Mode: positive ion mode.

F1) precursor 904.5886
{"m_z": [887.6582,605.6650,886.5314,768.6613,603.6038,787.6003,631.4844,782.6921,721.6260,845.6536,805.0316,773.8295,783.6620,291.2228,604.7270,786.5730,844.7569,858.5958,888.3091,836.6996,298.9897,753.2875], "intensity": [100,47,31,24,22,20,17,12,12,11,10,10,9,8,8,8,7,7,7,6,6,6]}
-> Tentative composition C47H87NO13P+. Much of the strong signal is not assigned to this ion. It comes off at 50.9 min.

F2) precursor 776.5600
{"m_z": [392.3193,385.2926,184.0387,758.6181,390.2941,591.6027,635.5851,733.5659,387.3106,732.5668,185.0299,577.5677,294.3105], "intensity": [100,37,21,16,12,8,6,5,5,4,3,2,2], "ion": ["","","C11H6NO2+","","","","","","","","","",""]}
-> C45H79NO7P+; most likely C45H78NO7P as [M+H]+. No structure assigned. Likely class: Glycerophospholipids. A better scan would help confirm this. It comes off at 50.3 min.

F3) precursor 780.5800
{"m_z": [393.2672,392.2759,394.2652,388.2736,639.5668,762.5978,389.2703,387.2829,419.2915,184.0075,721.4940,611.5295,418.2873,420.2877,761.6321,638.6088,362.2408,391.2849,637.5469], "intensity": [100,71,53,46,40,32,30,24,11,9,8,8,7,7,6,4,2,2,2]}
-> Tentative composition C45H81NO7P+. The selected precursor is its M+2 isotope peak. It comes off at 49.0 min.

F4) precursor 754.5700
{"m_z": [392.3036,363.2808,613.5840,736.6019,393.2741,364.2488,394.2830,391.3537,362.2804], "intensity": [100,32,30,18,12,11,7,5,3], "ion": ["","","","","C20H42O5P+","C21H34NO4+","","",""]}
-> Tentative composition C43H81NO7P+. It comes off at 50.7 min.

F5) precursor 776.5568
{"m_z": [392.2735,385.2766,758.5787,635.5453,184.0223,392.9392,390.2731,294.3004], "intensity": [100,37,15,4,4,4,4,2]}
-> Tentative composition C45H79NO7P+. It comes off at 48.5 min.

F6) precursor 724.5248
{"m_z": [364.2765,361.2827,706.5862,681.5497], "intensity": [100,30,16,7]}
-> Tentative composition C41H75NO7P+. Likely class: Glycerophospholipids. A better scan would help confirm this. It comes off at 49.7 min.

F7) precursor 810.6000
{"m_z": [751.5662,184.0158,627.5785,625.5540,750.5931], "intensity": [100,32,19,4,4], "ion": ["C44H80O7P+ loss of C2H5NO","C7H7NO3P+","","",""]}
-> C46H85NO8P+; most likely C46H84NO8P as [M+H]+. No structure assigned. A better scan would help confirm this. It comes off at 50.2 min.

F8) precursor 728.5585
{"m_z": [390.2936,339.2879,710.6111,364.2890], "intensity": [100,21,13,4], "ion": ["","C21H39O3+","",""]}
-> Probably PE O-36:3, C41H78NO7P, as [M+H]+. It comes off at 48.9 min.

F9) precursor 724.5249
{"m_z": [364.2311,361.2524,706.5422,681.5933], "intensity": [100,31,15,4], "ion": ["","C26H33O+","",""]}
-> Tentative composition C41H75NO7P+. A better scan would help confirm this. It comes off at 50.7 min.

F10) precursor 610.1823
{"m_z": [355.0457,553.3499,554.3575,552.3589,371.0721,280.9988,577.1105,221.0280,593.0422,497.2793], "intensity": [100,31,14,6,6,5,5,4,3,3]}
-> Reads as siloxane background ion. A better scan would help confirm this. It comes off at 48.4 min.

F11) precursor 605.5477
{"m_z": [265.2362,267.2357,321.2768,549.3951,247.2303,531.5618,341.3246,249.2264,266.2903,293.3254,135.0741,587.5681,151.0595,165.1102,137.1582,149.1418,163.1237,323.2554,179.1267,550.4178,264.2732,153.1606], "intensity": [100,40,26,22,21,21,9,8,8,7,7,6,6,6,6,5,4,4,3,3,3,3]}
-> Ion formula C39H73O4+; adduct and structure open. A better scan would help confirm this. It comes off at 49.9 min.

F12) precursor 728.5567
{"m_z": [392.3217,337.2729,390.2960,710.6277,364.2829,339.3023], "intensity": [100,23,21,15,5,5], "ion": ["","C21H37O3+","","","C22H38NO3+",""]}
-> Tentative composition C41H79NO7P+. A better scan would help confirm this. It comes off at 49.9 min.

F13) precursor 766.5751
{"m_z": [625.5704,378.2897,389.3271,184.0535,406.3242,748.5890,707.5234,611.5799,361.2722,392.3165,526.3768,723.5728,280.2704], "intensity": [100,82,35,34,19,16,11,6,4,4,3,3,2], "ion": ["","","","","","","C41H74NO6P+•","","C23H37O3+","","","",""]}
-> Tentative composition C44H81NO7P+. Likely class: Glycerophospholipids. A better scan would help confirm this. It comes off at 49.9 min.

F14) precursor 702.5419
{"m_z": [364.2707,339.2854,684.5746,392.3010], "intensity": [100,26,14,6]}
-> Tentative composition C39H77NO7P+. It comes off at 48.8 min.

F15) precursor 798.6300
{"m_z": [184.0357,657.6299,185.0333,755.5691,186.0405,739.6075], "intensity": [100,19,17,5,4,4], "ion": ["C4H11NO5P+","C41H86O3P+ loss of C5H3NO4","","","",""]}
-> C46H89NO7P+; most likely C46H88NO7P as [M+H]+. No structure assigned. Likely class: Glycerophospholipids. It comes off at 49.4 min.

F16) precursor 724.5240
{"m_z": [364.2530,681.5114,361.2533,706.5582,386.2175,583.5245,601.5414], "intensity": [100,48,32,16,4,3,2], "ion": ["","C39H72NO6P+•","C26H33O+","","","",""]}
-> C41H75NO7P+; most likely C41H74NO7P as [M+H]+. No structure assigned. A better scan would help confirm this. It comes off at 48.5 min.

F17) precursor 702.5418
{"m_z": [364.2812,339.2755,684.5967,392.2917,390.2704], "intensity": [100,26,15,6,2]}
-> Tentative composition C39H77NO7P+. It comes off at 49.8 min.

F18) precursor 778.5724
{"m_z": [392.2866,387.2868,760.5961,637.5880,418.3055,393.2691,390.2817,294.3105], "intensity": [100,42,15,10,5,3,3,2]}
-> Ion formula C45H81NO7P+; adduct and structure open. It comes off at 50.3 min.

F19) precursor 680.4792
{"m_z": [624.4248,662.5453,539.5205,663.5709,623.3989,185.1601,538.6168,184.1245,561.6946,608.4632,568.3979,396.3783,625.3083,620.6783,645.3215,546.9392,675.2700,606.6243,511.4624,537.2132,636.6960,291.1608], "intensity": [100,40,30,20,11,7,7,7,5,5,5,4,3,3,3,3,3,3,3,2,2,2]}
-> Tentative composition C42H67NO4P+. Another ion of the same compound would help confirm this. It comes off at 49.0 min.

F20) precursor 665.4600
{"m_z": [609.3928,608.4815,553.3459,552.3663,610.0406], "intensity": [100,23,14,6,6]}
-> Tentative composition C42H64O4P+. The selected precursor is its M+2 isotope peak. It comes off at 49.1 min.

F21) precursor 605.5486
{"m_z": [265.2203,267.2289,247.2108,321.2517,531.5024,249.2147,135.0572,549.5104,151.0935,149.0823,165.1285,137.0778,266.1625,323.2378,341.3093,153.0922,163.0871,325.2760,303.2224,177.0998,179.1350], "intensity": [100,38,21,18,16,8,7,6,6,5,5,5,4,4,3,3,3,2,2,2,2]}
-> Ion formula C39H73O4+; adduct and structure open. A better scan would help confirm this. It comes off at 50.9 min.

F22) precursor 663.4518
{"m_z": [551.3279,607.3902,663.4527,495.2648,439.2029], "intensity": [100,89,26,26,3], "ion": ["C34H48O4P+ loss of C8H16","C38H56O4P+ loss of C4H8","precursor","C30H40O4P+ loss of C12H24",""]}
-> [M+H]+ of C42H63O4P; best candidate, uncertain: Tris(2,4-di-tert-butylphenyl)phosphate, CC(C)(C)c1ccc(OP(=O)(Oc2ccc(C(C)(C)C)cc2C(C)(C)C)Oc2ccc(C(C)(C)C)cc2C(C)(C)C)c(C(C)(C)C)c1. Likely class: Organic phosphoric acids and derivatives. It comes off at 49.8 min.
Candidates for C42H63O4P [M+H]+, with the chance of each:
- Tris(2,4-di-tert-butylphenyl)phosphate, CC(C)(C)c1ccc(OP(=O)(Oc2ccc(C(C)(C)C)cc2C(C)(C)C)Oc2ccc(C(C)(C)C)cc2C(C)(C)C)c(C(C)(C)C)c1: 50%
- not listed: 50%

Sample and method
Source: Homo sapiens
Acquired on: LTQ Orbitrap Velos
Preparation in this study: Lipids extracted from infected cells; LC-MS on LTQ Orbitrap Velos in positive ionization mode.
Dose: MOI 5
Time: 36 h post-infection
Treatment: icSARS-CoV delta ORF6 mutant infection
Method: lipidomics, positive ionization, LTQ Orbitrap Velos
Material: cells
Strain: 2B4
Study: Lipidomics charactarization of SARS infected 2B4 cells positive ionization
